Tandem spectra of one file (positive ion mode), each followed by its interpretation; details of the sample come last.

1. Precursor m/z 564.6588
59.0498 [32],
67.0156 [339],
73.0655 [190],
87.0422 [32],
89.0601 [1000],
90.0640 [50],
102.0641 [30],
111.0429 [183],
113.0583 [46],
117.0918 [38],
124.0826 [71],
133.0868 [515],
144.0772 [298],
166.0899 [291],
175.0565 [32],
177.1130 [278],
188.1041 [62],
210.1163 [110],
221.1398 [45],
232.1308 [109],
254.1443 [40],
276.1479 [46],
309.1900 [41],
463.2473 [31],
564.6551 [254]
Not annotated. Retention 12.4 min.

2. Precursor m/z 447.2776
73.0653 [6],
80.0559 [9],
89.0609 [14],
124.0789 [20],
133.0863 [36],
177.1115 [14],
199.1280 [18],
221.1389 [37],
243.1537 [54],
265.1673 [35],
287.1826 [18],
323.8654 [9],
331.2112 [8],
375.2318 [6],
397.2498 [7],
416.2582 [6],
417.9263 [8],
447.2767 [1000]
Unassigned. Retention 11.9 min.

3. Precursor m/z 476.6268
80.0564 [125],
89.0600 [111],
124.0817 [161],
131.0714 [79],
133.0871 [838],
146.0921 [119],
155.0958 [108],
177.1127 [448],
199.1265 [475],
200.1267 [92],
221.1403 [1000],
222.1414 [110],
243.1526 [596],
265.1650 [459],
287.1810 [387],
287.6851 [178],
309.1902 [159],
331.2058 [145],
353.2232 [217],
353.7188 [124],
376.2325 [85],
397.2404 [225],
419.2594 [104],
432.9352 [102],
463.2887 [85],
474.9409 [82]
Unknown. Retention 12.0 min.

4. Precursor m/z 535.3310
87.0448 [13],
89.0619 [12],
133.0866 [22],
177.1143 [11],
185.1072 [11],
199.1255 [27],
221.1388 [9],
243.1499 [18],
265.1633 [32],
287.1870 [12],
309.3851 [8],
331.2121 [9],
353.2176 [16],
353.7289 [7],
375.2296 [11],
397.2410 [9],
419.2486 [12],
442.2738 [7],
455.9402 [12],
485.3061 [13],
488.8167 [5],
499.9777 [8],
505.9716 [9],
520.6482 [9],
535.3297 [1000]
Unassigned. Retention 12.4 min.

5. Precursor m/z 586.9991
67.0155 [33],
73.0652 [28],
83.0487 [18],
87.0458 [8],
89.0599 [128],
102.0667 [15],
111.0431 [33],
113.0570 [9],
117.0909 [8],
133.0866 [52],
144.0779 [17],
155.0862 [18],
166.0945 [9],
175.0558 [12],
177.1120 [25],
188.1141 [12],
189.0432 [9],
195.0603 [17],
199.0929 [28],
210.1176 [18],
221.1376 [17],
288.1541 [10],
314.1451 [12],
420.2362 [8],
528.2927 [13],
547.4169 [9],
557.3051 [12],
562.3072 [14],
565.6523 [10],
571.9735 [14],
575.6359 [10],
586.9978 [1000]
No annotation. Retention 12.4 min.

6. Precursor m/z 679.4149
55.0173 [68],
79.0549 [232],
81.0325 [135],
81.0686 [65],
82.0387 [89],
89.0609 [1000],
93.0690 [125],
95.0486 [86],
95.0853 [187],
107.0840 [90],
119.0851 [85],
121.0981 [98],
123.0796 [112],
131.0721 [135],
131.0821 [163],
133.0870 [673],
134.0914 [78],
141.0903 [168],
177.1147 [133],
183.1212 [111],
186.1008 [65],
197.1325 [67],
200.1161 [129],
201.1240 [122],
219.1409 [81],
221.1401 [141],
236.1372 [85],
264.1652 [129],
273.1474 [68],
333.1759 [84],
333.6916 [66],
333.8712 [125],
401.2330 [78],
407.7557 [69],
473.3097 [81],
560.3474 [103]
Best structure, with high confidence: HO-PEG15-OH, OCCOCCOCCOCCOCCOCCOCCOCCOCCOCCOCCOCCOCCOCCOCCO (C30H62O16, [M+H]+). A better scan would help confirm this. Retention 12.0 min.
Candidates for C30H62O16 [M+H]+, with the chance of each: HO-PEG15-OH, OCCOCCOCCOCCOCCOCCOCCOCCOCCOCCOCCOCCOCCOCCOCCO (92%); not listed (8%)
Peak assignments: 221.1401 C10H21O5+ from *CCOCCOCCOCCOCCO; 197.1325 C15H17+; 133.0870 C6H13O3+ from *CCOCCOCCO; 119.0851 C9H11+; 95.0853 C7H11+; 95.0486 C6H7O+; 89.0609 C4H9O2+ from *CCOCCO; 79.0549 C6H7+; 55.0173 C3H3O+

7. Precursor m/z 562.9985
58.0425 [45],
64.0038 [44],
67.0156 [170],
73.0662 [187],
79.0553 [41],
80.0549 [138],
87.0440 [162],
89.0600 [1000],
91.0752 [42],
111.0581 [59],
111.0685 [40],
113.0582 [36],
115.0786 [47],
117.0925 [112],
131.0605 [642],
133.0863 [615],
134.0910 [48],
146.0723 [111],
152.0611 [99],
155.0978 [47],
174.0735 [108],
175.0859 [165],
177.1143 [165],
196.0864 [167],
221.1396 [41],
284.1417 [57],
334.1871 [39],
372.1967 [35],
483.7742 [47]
No confident match or formula. Retention 12.4 min.

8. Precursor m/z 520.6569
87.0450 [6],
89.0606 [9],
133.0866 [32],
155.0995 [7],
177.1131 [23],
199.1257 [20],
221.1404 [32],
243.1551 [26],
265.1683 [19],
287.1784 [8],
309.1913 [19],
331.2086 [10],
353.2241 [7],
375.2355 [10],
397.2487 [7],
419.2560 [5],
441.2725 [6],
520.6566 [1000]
Unknown. Retention 12.3 min.

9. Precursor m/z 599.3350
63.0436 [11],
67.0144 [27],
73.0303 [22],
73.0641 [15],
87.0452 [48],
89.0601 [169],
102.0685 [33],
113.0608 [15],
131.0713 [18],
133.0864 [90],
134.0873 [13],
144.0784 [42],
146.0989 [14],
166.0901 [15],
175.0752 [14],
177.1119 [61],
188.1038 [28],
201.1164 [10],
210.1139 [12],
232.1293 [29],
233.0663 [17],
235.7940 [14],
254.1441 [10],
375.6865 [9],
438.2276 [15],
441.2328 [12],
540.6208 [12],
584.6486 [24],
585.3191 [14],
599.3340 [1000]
Unknown. Retention 12.5 min.

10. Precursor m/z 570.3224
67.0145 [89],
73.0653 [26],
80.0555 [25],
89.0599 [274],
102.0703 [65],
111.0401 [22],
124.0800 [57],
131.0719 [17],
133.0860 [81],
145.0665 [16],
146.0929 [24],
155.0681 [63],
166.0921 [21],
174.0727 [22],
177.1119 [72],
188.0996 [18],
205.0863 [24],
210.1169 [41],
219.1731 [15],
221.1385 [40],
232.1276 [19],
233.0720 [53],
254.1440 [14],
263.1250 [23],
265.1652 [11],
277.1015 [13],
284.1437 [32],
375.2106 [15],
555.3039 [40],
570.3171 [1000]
No annotation. Retention 12.4 min.

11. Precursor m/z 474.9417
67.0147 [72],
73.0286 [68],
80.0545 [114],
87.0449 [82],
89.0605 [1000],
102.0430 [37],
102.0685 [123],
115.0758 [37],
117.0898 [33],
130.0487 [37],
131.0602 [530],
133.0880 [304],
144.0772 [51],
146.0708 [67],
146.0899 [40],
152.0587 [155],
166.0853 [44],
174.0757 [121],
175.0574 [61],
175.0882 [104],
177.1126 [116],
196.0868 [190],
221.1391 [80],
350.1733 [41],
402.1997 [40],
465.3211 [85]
Unknown. Retention 12.0 min.

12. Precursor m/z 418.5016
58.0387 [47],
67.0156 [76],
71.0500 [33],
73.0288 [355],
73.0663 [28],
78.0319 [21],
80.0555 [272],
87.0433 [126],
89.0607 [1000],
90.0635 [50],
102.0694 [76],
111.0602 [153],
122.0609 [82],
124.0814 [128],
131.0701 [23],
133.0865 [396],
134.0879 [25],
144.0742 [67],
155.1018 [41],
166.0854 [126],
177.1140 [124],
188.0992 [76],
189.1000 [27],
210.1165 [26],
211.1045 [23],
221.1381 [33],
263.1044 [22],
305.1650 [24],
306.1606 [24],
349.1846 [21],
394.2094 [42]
No confident match or formula. Retention 12.4 min.

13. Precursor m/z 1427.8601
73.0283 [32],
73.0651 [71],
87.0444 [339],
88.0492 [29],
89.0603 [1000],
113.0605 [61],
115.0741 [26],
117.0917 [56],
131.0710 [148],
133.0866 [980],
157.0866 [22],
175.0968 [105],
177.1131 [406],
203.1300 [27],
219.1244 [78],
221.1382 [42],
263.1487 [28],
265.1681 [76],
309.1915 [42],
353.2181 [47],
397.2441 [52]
Unassigned. Retention 12.0 min.

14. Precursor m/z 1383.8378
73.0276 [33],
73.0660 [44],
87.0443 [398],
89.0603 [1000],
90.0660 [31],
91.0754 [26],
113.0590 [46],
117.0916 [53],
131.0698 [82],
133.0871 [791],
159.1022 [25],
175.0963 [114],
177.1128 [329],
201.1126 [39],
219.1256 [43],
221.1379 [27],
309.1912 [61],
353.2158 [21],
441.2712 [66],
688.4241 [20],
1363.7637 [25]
No annotation. Retention 11.9 min.

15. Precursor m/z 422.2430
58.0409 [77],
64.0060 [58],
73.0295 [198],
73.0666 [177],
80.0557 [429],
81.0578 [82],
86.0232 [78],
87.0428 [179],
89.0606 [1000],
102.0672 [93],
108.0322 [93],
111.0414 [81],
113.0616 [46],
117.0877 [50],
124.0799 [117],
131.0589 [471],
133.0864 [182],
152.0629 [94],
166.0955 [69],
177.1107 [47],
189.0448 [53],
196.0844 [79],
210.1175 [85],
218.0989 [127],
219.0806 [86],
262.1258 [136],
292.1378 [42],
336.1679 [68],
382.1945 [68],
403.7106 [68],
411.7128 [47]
Unknown. Retention 12.4 min.

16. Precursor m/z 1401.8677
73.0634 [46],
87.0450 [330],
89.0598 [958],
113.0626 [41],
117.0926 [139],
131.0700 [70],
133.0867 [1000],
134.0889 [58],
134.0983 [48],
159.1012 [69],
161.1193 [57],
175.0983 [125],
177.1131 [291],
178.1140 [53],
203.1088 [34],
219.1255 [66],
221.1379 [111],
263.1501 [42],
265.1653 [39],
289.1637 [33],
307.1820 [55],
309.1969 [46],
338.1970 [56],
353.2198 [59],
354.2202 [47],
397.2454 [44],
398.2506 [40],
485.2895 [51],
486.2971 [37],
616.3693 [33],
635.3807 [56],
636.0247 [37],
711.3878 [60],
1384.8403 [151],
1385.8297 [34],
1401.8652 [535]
Mass differences fit NH3 to 1384.8403. Retention 12.0 min.

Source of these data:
Sample origin: Mus musculus
MS platform: 6545 Q-TOF LC/MS
Material: bronchoalveolar lavage fluid
Latitude and longitude as deposited: 40.00 N, 83.02 W
Extract: chloroform-methanol-water (1:3:1)
Health: ARDS
Treatment: ARDS, LPS
Title: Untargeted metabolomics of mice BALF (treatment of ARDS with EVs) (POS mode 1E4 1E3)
Tags: BALF, Mouse, ARDS, lung inflammation, Extracellular vesicles
Repository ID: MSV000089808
